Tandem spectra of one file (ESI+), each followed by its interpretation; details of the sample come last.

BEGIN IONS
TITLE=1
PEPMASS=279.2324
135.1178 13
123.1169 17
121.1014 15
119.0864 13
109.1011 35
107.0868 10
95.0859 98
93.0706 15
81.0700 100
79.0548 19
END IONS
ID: Likely the lipid FA 18:3 (C18H30O2, [M+H]+). Confidence 0.83. It comes off at 460 s.
Peak assignments: 79.0548 C6H7+; 81.0700 C6H9+ loss of C12H22O2; 93.0706 C7H9+ loss of C11H22O2; 95.0859 C7H11+ loss of C11H20O2; 109.1011 C8H13+ loss of C10H18O2; 119.0864 C9H11+ loss of C9H20O2; 121.1014 C9H13+ loss of C9H18O2; 123.1169 C9H15+ loss of C9H16O2; 135.1178 C10H15+ loss of C8H16O2

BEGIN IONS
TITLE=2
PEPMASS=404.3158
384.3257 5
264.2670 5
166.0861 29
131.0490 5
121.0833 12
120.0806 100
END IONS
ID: [M+H]+ of C25H41NO3; probably Phe-C16:0, CCCCCCCCCCCCCCCC(=O)NC(Cc1ccccc1)C(=O)O or a near isomer. Likely class: Carboxylic acids and derivatives. Confidence 0.82. It comes off at 498 s.
Ranked candidates for C25H41NO3 [M+H]+: Phe-C16:0, CCCCCCCCCCCCCCCC(=O)NC(Cc1ccccc1)C(=O)O (82%); not listed (18%)
Peak assignments: 120.0806 C8H10N+; 131.0490 C9H7O+; 166.0861 C9H12NO2+

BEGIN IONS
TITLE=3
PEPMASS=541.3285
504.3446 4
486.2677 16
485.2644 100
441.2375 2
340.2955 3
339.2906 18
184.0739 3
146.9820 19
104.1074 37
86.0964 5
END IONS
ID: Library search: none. No confident formula. By mass alone: 104.1074 C5H14NO+, 86.0964 C5H12N+. Often a marker: 104.1074 (choline); isomers are possible. It comes off at 396 s.

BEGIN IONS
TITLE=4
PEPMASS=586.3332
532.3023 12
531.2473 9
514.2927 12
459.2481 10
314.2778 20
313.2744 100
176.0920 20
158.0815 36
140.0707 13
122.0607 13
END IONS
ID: Ion C26H53NO11P+, likely [M+H]+ of C26H52NO11P; structure open. Confidence 0.77. It comes off at 381 s.
Peak assignments: 122.0607 C7H8NO+; 140.0707 C7H10NO2+; 158.0815 C7H12NO3+; 176.0920 C7H14NO4+; 313.2744 C19H37O3+; 514.2927 C26H45NO7P+ loss of H8O4; 532.3023 C26H47NO8P+ loss of 3 H2O

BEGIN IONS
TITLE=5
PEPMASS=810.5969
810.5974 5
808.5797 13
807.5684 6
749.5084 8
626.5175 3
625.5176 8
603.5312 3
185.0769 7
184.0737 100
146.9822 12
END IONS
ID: Tentative composition C44H86NNaO8P+. This scan alone may not settle the call. Confidence 0.88. It comes off at 566 s.
Peak assignments: 146.9822 C2H5NaO4P+; 810.5974 precursor

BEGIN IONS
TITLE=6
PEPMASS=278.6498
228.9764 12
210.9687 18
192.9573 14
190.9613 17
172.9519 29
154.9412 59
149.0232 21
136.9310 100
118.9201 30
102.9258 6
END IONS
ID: Reads as inorganic or metal-containing ion. Confidence 0.80. It comes off at 420 s.

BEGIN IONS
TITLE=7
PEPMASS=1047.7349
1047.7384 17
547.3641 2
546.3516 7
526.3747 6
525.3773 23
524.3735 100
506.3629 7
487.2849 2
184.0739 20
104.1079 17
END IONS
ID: Ion formula C52H109N2O14P2+; adduct and structure open. Some main peaks are unassigned, so the spectrum may be mixed. It comes off at 424 s.

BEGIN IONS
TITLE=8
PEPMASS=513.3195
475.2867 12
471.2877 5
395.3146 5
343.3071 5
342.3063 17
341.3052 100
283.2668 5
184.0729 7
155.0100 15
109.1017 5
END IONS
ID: Likely the lipid LPG 18:0 (C24H49O9P, [M+H]+). Confidence 0.72. It comes off at 437 s.
Peak assignments: 109.1017 C8H13+; 155.0100 C3H8O5P+; 341.3052 C21H41O3+ loss of C3H9O6P

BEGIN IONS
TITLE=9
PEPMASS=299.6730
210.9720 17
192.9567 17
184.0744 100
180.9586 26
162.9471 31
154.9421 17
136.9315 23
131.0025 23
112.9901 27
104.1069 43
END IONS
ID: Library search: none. No confident formula. It comes off at 423 s.

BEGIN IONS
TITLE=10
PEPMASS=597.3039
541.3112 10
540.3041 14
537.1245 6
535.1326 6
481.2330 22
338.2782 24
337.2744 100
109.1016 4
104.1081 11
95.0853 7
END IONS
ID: A weak lead: LPI 18:2, C27H49O12P, [M+H]+. This scan alone may not settle the call. Confidence 0.62. It comes off at 357 s.
Peak assignments: 95.0853 C7H11+; 109.1016 C8H13+; 337.2744 C21H37O3+

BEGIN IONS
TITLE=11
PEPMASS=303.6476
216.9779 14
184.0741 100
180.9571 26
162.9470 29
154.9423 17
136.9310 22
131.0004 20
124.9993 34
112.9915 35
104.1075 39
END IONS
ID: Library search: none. No confident formula. It comes off at 377 s.

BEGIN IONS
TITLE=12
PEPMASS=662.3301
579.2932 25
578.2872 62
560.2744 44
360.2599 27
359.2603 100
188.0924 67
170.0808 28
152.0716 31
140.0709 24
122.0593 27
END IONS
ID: Tentative composition C31H53NO12P+. Confidence 0.67. It comes off at 350 s.
Ranked candidates for C31H52NO12P [M+H]+: CCC=CCC=CCC=CCC=CCC=CCCCC(=O)OCC(O)COP(=O)(O)OCCNCC1(O)OCC(O)C(O)C1O (in silico) (11%); CCC=CCC=CCC=CCC=CCC=CCCCC(=O)OC(CO)COP(=O)(O)OCCNCC1(O)OCC(O)C(O)C1O (in silico) (5%); not listed (84%)
Peak assignments: 122.0593 C7H8NO+; 140.0709 C7H10NO2+; 152.0716 C8H10NO2+; 170.0808 C8H12NO3+; 188.0924 C8H14NO4+; 560.2744 C27H45O10P+•; 578.2872 C30H45NO8P+ loss of CH8O4

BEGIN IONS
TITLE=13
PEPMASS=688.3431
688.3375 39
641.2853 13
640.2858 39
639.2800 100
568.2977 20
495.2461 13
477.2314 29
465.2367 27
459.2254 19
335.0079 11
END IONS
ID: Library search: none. Formula candidates: C35H50N3O11+, score 0.12. It comes off at 410 s.

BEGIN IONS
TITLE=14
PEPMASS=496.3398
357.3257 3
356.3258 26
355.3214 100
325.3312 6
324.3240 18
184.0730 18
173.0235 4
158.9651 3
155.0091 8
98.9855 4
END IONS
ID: Ion formula C24H51NO7P+; adduct and structure open. This scan alone may not settle the call. Confidence 0.97. It comes off at 438 s.
Peak assignments: 184.0730 C5H15NO4P+; 355.3214 C22H43O3+ loss of C2H8NO4P

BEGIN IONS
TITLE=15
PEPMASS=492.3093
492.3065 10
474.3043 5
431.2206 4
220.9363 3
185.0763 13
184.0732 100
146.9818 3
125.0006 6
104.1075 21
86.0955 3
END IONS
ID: Tentative composition C24H47NO7P+. The call may need more than this one scan. Confidence 0.67. It comes off at 344 s.
Peak assignments: 104.1075 C5H14NO+; 125.0006 C2H6O4P+; 184.0732 C5H15NO4P+; 492.3065 precursor

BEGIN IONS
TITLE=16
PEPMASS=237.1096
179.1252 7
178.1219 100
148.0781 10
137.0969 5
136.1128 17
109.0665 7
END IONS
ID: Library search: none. No confident formula. By mass alone: 137.0969 C9H13O+. It comes off at 301 s.

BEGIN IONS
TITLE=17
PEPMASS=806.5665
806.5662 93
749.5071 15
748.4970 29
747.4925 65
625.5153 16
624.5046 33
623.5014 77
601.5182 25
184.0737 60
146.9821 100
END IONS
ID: Tentative composition C44H82NNaO8P+. Confidence 0.74. It comes off at 510 s.
Peak assignments: 146.9821 C2H5NaO4P+; 747.4925 C41H73NaO8P+ loss of C3H9N; 749.5071 C41H75NaO8P+ loss of C3H7N; 806.5662 precursor

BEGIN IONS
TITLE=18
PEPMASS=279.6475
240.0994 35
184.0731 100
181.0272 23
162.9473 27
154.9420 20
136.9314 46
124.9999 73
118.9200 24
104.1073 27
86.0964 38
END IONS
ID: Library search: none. No confident formula. It comes off at 370 s.

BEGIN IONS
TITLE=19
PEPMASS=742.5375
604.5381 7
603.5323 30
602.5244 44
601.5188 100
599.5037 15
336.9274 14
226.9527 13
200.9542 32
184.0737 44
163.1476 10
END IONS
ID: Tentative composition C41H77NO8P+. This scan alone may not settle the call. Confidence 0.87. It comes off at 525 s.
Peak assignments: 163.1476 C12H19+; 184.0737 C5H15NO4P+; 599.5037 C39H67O4+ loss of C2H10NO4P; 601.5188 C39H69O4+ loss of C2H8NO4P

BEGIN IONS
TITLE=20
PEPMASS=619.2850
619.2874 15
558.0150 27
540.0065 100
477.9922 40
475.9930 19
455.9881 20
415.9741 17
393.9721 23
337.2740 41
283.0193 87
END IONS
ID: Ion formula C27H49NaO12P+; adduct and structure open. Some main peaks are unassigned, so the spectrum may be mixed. It comes off at 356 s.

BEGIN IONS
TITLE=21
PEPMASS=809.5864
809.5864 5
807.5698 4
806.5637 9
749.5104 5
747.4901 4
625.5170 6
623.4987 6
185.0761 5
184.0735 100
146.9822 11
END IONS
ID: Tentative composition C44H84NNaO8P+. Likely class: Glycerophospholipids. The selected precursor is its M+1 isotope peak. Confidence 0.90. It comes off at 573 s.

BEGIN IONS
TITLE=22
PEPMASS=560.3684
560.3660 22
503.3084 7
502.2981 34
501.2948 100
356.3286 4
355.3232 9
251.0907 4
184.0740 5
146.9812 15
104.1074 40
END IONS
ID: A weak lead: LPC 19:0, C27H56NO7P, [M+Na]+. Confidence 0.56. It comes off at 442 s.
Peak assignments: 104.1074 C5H14NO+; 146.9812 C2H5NaO4P+; 501.2948 C24H47NaO7P+ loss of C3H9N; 560.3660 precursor

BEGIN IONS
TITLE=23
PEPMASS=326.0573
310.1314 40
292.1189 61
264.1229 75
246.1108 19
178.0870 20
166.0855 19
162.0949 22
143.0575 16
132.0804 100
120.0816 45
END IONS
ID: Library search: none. No confident formula. It comes off at 28 s.

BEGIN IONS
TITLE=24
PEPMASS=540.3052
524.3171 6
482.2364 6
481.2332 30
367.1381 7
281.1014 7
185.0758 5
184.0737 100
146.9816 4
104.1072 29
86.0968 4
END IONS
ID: Tentative composition C26H48NNaO7P+. Confidence 0.63. It comes off at 358 s.
Peak assignments: 86.0968 C5H12N+; 104.1072 C5H14NO+; 146.9816 C2H5NaO4P+; 481.2332 C23H39NaO7P+ loss of C3H9N

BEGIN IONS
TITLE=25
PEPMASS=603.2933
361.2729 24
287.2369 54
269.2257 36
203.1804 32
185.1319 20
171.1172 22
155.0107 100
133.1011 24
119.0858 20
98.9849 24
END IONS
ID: Tentative composition C29H48O11P+. Confidence 0.69. It comes off at 364 s.
Peak assignments: 98.9849 H4O4P+; 119.0858 C9H11+; 133.1011 C10H13+; 155.0107 C3H8O5P+; 171.1172 C13H15+; 185.1319 C14H17+; 203.1804 C15H23+; 269.2257 C20H29+; 287.2369 C20H31O+; 361.2729 C23H37O3+

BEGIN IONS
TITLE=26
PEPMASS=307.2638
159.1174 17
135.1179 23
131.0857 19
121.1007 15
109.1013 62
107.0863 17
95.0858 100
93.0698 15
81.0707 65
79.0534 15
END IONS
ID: Ion C20H35O2+, likely [M+H]+ of C20H34O2; structure open. Confidence 0.93. It comes off at 496 s.
Peak assignments: 79.0534 C6H7+; 81.0707 C6H9+; 93.0698 C7H9+; 95.0858 C7H11+; 107.0863 C8H11+; 109.1013 C8H13+ loss of C12H22O2; 121.1007 C9H13+ loss of C11H22O2; 131.0857 C10H11+ loss of C10H24O2; 135.1179 C10H15+ loss of C10H20O2; 159.1174 C12H15+ loss of C8H20O2

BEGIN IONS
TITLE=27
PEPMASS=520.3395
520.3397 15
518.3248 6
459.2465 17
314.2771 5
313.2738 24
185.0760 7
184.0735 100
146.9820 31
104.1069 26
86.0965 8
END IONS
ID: A weak lead: LPC 18:2, C26H50NO7P, [M+H]+. Confidence 0.54. It comes off at 382 s.
Peak assignments: 86.0965 C5H12N+; 104.1069 C5H14NO+; 184.0735 C5H15NO4P+; 313.2738 C19H37O3+; 520.3397 precursor

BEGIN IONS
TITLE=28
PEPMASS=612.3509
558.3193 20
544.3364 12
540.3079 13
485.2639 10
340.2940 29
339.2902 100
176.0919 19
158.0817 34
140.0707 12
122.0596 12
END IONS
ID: Tentative composition C28H55NO11P+. Confidence 0.71. It comes off at 390 s.
Peak assignments: 122.0596 C7H8NO+; 140.0707 C7H10NO2+; 158.0817 C7H12NO3+; 176.0919 C7H14NO4+; 339.2902 C21H39O3+; 540.3079 C28H47NO7P+ loss of H8O4; 558.3193 C28H49NO8P+ loss of 3 H2O

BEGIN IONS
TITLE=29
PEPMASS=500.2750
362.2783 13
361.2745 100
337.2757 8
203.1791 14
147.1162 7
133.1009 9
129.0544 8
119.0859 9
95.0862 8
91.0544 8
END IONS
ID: Tentative composition C27H38N3O6+. This scan alone may not settle the call. It comes off at 368 s.

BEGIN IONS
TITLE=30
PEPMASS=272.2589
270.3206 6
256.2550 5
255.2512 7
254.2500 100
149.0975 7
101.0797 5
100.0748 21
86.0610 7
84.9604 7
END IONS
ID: Ion formula C16H34NO2+; adduct and structure open. This ion alone may not settle the call. It comes off at 324 s.

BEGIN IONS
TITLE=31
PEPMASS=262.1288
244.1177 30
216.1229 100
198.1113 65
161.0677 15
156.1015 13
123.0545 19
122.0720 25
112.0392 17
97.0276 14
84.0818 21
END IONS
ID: Tentative composition C11H20NO6+. The call may need more than this one scan. Confidence 0.56. It comes off at 18 s.
Peak assignments: 84.0818 C5H10N+ loss of C6H10O6; 97.0276 C5H5O2+ loss of C6H15NO4; 112.0392 C5H6NO2+ loss of C6H14O4; 122.0720 C8H10O+•; 156.1015 C8H14NO2+ loss of C3H6O4; 216.1229 C10H18NO4+ loss of CH2O2; 244.1177 C11H18NO5+ loss of H2O

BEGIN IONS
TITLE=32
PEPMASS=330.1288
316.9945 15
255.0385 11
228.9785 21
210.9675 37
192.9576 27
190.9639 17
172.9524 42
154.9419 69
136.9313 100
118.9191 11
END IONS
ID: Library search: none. No confident formula. It comes off at 365 s.

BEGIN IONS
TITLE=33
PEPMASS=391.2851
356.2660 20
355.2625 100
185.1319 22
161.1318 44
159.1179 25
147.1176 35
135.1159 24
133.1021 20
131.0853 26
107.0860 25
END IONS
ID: Ion C24H39O4+, likely [M+H]+ of C24H38O4; structure open. Likely class: Steroids and steroid derivatives. Confidence 0.78. It comes off at 288 s.
Ranked candidates: CC(CCC(=O)O)C1CCC2C3CC(=O)C4CC(O)CCC4(C)C3CCC12C as [M+H]+ (16%); 3beta,7beta-Dihydroxychol-5-en-24-oic Acid, CC(CCC(=O)O)C1CCC2C3C(O)C=C4CC(O)CCC4(C)C3CCC12C as [M+H]+ (6%); Muricholic acid, CC(CCC(=O)O)C1CCC2C3C(O)C(O)C4CC(O)CCC4(C)C3CCC12C as [M+H-H2O]+ (4%); 12alpha-hydroxy-3-oxo-5beta-cholan-24-oate, CC(CCC(=O)O)C1CCC2C3CCC4CC(=O)CCC4(C)C3CC(O)C12C as [M+H]+ (4%); not listed (70%)
Peak assignments: 107.0860 C8H11+; 131.0853 C10H11+; 133.1021 C10H13+; 147.1176 C11H15+; 159.1179 C12H15+; 161.1318 C12H17+; 185.1319 C14H17+; 355.2625 C24H35O2+ loss of 2 H2O

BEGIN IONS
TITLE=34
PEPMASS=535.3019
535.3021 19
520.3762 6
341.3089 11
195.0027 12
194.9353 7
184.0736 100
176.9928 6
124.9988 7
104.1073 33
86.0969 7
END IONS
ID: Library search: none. No confident formula. By mass alone: 104.1073 C5H14NO+, 86.0969 C5H12N+. Often a marker: 104.1073 (choline); isomers are possible. It comes off at 438 s.

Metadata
Organism: Mus musculus
Mass spectrometer: maXis
Preparation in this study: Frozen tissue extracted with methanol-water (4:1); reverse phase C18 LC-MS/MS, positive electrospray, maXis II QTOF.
Material: liver
Medium: normal chow
Extract: methanol-water (4:1)
Treatment: gavage of labeled Tyr-CA
Latitude and longitude as deposited: 32.88 N, 117.23 W
Sex: female
Method: C18 reverse phase, ESI positive, maXis II
Title: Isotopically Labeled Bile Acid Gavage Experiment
Tags: bile acids, stable isotope labeling
Repository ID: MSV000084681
